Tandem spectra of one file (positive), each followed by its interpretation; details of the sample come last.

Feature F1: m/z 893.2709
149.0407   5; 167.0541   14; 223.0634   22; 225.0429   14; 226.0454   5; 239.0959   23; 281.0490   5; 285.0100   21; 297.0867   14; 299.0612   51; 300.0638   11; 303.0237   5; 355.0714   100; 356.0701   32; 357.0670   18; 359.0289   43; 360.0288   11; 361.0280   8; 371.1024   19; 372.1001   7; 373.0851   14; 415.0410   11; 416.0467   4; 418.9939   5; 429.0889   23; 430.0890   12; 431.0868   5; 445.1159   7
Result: Likely siloxane background ion. (p = 0.95). It comes off at 16.2 min.

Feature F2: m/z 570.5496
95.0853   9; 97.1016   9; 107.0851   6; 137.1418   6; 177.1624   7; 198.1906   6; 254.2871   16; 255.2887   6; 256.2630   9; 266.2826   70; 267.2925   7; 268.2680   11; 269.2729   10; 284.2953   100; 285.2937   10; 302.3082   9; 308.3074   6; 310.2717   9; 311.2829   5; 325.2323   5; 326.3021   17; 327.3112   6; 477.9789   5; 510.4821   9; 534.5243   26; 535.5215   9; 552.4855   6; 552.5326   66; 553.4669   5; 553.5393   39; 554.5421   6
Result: A weak lead: Cer 35:0;O3, C35H71NO4, [M+H]+. (p = 0.50). It comes off at 16.4 min.
Peak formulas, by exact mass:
95.0853 = C7H11+
97.1016 = C7H13+
107.0851 = C8H11+
177.1624 = C13H21+
254.2871 = C17H36N+
256.2630 = C16H34NO+
266.2826 = C18H36N+
284.2953 = C18H38NO+
302.3082 = C18H40NO2+
310.2717 = C19H36NO2+
326.3021 = C20H40NO2+
510.4821 = C32H64NO3+ loss of C3H8O
534.5243 = C35H68NO2+ loss of 2 H2O
552.5326 = C35H70NO3+ loss of H2O

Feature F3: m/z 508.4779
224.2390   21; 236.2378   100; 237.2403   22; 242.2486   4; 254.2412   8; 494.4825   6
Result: Likely the lipid Cer 32:2;O2 (C32H61NO3, [M+H]+). (p = 0.86). It comes off at 16.0 min.
Peak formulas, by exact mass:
224.2390 = C15H30N+
236.2378 = C16H30N+
242.2486 = C15H32NO+

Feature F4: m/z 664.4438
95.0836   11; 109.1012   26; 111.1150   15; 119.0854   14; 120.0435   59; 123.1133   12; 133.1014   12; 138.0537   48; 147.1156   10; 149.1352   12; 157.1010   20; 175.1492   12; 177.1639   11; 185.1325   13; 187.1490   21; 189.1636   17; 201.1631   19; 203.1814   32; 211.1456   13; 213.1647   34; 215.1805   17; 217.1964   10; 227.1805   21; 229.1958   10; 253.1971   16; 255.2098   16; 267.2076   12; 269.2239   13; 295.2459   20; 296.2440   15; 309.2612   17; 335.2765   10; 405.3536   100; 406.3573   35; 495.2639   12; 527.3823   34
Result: C44H58NO4+; most likely C44H57NO4 as [M+H]+. No structure assigned. This scan alone may not settle the call. (p = 0.73). It comes off at 16.6 min.
Structure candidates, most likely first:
Zucchini factor B, CC1(COC(=O)c2ccccc2)CCC2(C)CCC3(C)C4=CCC5C(C)(CCC(OC(=O)c6ccc(N)cc6)C5(C)C)C4=CCC3(C)C2C1 as [M+H]+ 0.36
7-Epizucchini factor A, CC1(COC(=O)c2ccccc2)CCC2(C)CCC3(C)C4=C(CCC3(C)C2C1)C1(C)CCC(OC(=O)c2ccc(N)cc2)C(C)(C)C1CC4O as [M+H-H2O]+ 0.04
something else 0.60
Peak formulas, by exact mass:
95.0836 = C7H11+
109.1012 = C8H13+
111.1150 = C8H15+
119.0854 = C9H11+
120.0435 = C7H6NO+
133.1014 = C10H13+
138.0537 = C7H8NO2+
147.1156 = C11H15+
157.1010 = C12H13+
175.1492 = C13H19+
177.1639 = C13H21+
185.1325 = C14H17+
187.1490 = C14H19+
189.1636 = C14H21+
201.1631 = C15H21+
203.1814 = C15H23+
211.1456 = C16H19+
213.1647 = C16H21+
215.1805 = C16H23+
217.1964 = C16H25+
227.1805 = C17H23+
229.1958 = C17H25+
253.1971 = C19H25+
255.2098 = C19H27+
267.2076 = C20H27+
269.2239 = C20H29+
335.2765 = C25H35+
405.3536 = C30H45+
527.3823 = C37H51O2+ loss of C7H7NO2

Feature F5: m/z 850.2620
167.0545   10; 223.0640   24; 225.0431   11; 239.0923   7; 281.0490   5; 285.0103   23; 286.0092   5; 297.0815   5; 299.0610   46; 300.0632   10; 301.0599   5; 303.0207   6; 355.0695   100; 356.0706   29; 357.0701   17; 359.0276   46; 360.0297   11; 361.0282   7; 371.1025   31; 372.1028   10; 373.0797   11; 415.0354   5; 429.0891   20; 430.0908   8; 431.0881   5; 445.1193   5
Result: Likely siloxane background ion. (p = 0.95). It comes off at 16.2 min.

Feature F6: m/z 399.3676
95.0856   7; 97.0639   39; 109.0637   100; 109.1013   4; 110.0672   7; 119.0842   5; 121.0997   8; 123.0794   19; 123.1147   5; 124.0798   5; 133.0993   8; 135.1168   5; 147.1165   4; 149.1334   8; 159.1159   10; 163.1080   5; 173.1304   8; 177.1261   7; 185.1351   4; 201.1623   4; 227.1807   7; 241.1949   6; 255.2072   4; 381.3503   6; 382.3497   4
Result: Tentatively campest-4-en-3-one, CC(C)C(C)CCC(C)C1CCC2C3CCC4=CC(=O)CCC4(C)C3CCC12C (C28H46O, [M+H]+). (p = 0.66). It comes off at 16.4 min.
Structure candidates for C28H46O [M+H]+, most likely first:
campest-4-en-3-one, CC(C)C(C)CCC(C)C1CCC2C3CCC4=CC(=O)CCC4(C)C3CCC12C 0.66
CCC(C)CCCC(C)C1CCC2C3CCC4=CC(=O)CCC4(C)C3CCC12C 0.03
something else 0.31
Peak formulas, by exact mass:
95.0856 = C7H11+
97.0639 = C6H9O+
109.0637 = C7H9O+
109.1013 = C8H13+
119.0842 = C9H11+
121.0997 = C9H13+
123.0794 = C8H11O+
133.0993 = C10H13+
135.1168 = C10H15+
147.1165 = C11H15+
149.1334 = C11H17+
159.1159 = C12H15+
173.1304 = C13H17+
177.1261 = C12H17O+
201.1623 = C15H21+ loss of C13H26O
227.1807 = C17H23+ loss of C11H24O
241.1949 = C18H25+ loss of C10H22O
381.3503 = C28H45+ loss of H2O

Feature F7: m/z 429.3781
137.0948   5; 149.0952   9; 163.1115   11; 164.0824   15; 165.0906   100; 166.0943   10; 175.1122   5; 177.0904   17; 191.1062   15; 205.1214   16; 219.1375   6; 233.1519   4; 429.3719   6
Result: C29H49O2+; most likely C29H48O2 as [M+H]+. No structure assigned. (p = 0.74). It comes off at 16.5 min.
Structure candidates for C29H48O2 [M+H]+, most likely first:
C=C(C)CCCC(C)CCCC(C)CCCC1(C)CCc2c(C)c(O)c(C)c(C)c2O1 0.30
C=C(C)C(CCC(C)CCCC(C)C)CCC1(C)CCc2c(C)c(O)c(C)c(C)c2O1 0.03
something else 0.67
Peak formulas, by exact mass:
137.0948 = C9H13O+
149.0952 = C10H13O+
163.1115 = C11H15O+
165.0906 = C10H13O2+
175.1122 = C12H15O+
177.0904 = C11H13O2+
191.1062 = C12H15O2+
205.1214 = C13H17O2+
219.1375 = C14H19O2+
233.1519 = C15H21O2+ loss of C14H28
429.3719 = precursor

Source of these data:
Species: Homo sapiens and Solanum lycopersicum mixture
Mass spectrometer: maXis
Study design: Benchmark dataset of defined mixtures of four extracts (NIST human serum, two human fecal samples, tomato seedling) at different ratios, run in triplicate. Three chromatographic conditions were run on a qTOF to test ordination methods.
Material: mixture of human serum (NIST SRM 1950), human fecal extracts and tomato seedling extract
Extract: 70/30 methanol/water, SPE Oasis HLB
Serum percent: 0
Dataset: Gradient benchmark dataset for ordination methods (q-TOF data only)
